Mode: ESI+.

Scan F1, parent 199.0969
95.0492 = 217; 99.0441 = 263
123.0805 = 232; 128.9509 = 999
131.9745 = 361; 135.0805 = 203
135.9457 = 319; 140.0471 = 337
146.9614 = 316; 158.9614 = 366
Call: Likely formula C10H14O4 ([M+H]+, ion C10H15O4+). Some main peaks are unassigned, so the spectrum may be mixed. It comes off at 1.9 min.

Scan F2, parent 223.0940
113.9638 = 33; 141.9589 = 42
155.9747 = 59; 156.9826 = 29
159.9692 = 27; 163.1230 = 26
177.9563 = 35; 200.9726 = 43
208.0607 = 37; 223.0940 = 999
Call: Ion formula C10H16NaO4+; adduct and structure open. This ion alone may not settle the call. It comes off at 1.8 min.

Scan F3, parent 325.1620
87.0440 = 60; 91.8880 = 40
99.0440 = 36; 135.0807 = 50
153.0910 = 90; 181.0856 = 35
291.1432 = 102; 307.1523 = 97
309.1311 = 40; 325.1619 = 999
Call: Mass differences fit H2O to 307.1523. Fragments with one fitting formula: 135.0807 C9H11O+, 99.0440 C5H7O2+, 87.0440 C4H7O2+. No formula scored well. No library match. It comes off at 2.2 min.

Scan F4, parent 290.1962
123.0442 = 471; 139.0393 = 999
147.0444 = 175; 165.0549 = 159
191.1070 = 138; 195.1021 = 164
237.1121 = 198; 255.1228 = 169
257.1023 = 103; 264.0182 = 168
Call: Tentative composition C14H28NO5+. (p = 0.82). It comes off at 1.9 min.
Peak formulas, by exact mass: 123.0442 C7H7O2+ (C7H21NO3 lost); 139.0393 C7H7O3+ (C7H21NO2 lost); 147.0444 C9H7O2+ (C5H21NO3 lost); 191.1070 C12H15O2+ (C2H13NO3 lost); 195.1021 C11H15O3+ (C3H13NO2 lost)

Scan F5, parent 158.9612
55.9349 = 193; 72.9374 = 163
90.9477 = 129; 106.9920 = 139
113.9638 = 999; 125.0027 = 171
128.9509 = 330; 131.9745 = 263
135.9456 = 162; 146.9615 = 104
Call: Reads as inorganic or metal-containing ion. (p = 0.80). It comes off at 1.8 min.

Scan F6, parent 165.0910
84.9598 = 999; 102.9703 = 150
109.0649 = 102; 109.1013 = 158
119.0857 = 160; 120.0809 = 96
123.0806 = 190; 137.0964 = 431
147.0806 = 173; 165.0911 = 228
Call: Ion formula C10H13O2+; adduct and structure open. Possibly formed in the source. (p = 0.96). It comes off at 1.7 min.
Peak formulas, by exact mass: 109.0649 C7H9O+ (C3H4O lost); 109.1013 C8H13+ (C2O2 lost); 119.0857 C9H11+ (CH2O2 lost); 123.0806 C8H11O+ (C2H2O lost); 137.0964 C9H13O+ (CO lost); 147.0806 C10H11O+ (H2O lost); 165.0911 C10H13O2+ (precursor)

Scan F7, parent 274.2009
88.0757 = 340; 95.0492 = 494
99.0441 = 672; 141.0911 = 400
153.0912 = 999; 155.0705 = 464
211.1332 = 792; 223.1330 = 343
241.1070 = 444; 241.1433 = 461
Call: Tentative composition C14H28NO4+. (p = 0.69). It comes off at 2.3 min.
Peak formulas, by exact mass: 95.0492 C6H7O+ (C8H21NO3 lost); 99.0441 C5H7O2+ (C9H21NO2 lost); 141.0911 C8H13O2+ (C6H15NO2 lost); 211.1332 C12H19O3+ (C2H9NO lost)

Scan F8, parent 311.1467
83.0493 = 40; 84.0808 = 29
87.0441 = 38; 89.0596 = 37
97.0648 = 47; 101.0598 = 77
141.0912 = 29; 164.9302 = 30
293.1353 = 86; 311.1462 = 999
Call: Mass differences fit H2O to 293.1353. Fragments with one fitting formula: 141.0912 C8H13O2+, 101.0598 C5H9O2+, 97.0648 C6H9O+, 89.0596 C4H9O2+, 87.0441 C4H7O2+, 84.0808 C5H10N+, 83.0493 C5H7O+. Commonly read as 89.0596 (polyethylene glycol unit), 84.0808 (lysine or pipecolate immonium), though other structures fit. No formula scored well. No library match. It comes off at 2.1 min.

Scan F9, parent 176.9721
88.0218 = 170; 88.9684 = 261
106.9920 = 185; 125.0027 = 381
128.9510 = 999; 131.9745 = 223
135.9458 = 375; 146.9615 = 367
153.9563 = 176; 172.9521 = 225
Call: Reads as inorganic or metal-containing ion. (p = 0.80). It comes off at 1.8 min.

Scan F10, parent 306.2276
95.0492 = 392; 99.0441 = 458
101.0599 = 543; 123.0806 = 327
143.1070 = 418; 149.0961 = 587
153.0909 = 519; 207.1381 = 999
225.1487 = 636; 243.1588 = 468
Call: Tentative composition C15H32NO5+. (p = 0.59). It comes off at 2.3 min.
Peak formulas, by exact mass: 95.0492 C6H7O+; 99.0441 C5H7O2+; 101.0599 C5H9O2+; 123.0806 C8H11O+ (C7H21NO4 lost); 143.1070 C8H15O2+ (C7H17NO3 lost); 149.0961 C10H13O+ (C5H19NO4 lost); 153.0909 C9H13O2+ (C6H19NO3 lost); 207.1381 C13H19O2+ (C2H13NO3 lost); 225.1487 C13H21O3+ (C2H11NO2 lost); 243.1588 C13H23O4+ (C2H9NO lost)

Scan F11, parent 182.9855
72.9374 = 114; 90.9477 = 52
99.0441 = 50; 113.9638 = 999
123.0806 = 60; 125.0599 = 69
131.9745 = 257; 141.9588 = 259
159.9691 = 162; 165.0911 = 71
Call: Reads as inorganic or metal-containing ion. (p = 0.80). It comes off at 2.0 min.

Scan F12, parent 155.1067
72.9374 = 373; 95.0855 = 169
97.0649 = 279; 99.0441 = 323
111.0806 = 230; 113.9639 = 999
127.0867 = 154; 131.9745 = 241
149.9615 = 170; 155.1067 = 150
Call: Mass differences fit C4H8 to 99.0441, C2H4O2 to 95.0855. Fragments with one fitting formula: 127.0867 C6H11N2O+, 111.0806 C7H11O+, 99.0441 C5H7O2+, 97.0649 C6H9O+, 95.0855 C7H11+. No formula scored well. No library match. It comes off at 1.8 min.

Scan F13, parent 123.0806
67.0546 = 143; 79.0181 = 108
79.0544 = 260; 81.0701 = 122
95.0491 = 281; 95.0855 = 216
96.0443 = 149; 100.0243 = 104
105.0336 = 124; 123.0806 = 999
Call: Likely formula C8H10O ([M+H]+, ion C8H11O+). (p = 0.82). It comes off at 1.8 min.
Structure candidates for C8H10O [M+H]+, most likely first: 1-Phenylethanol, CC(O)c1ccccc1 0.12; 2-Phenylethanol, OCCc1ccccc1 0.05; 2-Methylbenzyl alcohol, Cc1ccccc1CO 0.05; something else 0.78
Peak formulas, by exact mass: 67.0546 C5H7+ (C3H4O lost); 79.0181 C5H3O+ (C3H8 lost); 79.0544 C6H7+ (C2H4O lost); 81.0701 C6H9+ (C2H2O lost); 95.0491 C6H7O+ (C2H4 lost); 95.0855 C7H11+ (CO lost); 123.0806 C8H11O+ (precursor)

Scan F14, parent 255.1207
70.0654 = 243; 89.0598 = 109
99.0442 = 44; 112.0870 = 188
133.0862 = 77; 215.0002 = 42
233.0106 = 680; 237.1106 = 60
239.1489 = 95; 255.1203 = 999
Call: Fragments with one fitting formula: 133.0862 C6H13O3+, 112.0870 C5H10N3+, 99.0442 C5H7O2+, 89.0598 C4H9O2+, 70.0654 C4H8N+. Commonly read as 89.0598 (polyethylene glycol unit), 70.0654 (proline immonium), though other structures fit. No formula scored well. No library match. It comes off at 2.1 min.

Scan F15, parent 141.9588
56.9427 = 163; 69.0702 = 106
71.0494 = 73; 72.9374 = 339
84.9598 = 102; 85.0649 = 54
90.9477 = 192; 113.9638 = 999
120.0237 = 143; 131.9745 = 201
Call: Reads as inorganic or metal-containing ion. (p = 0.80). It comes off at 2.0 min.

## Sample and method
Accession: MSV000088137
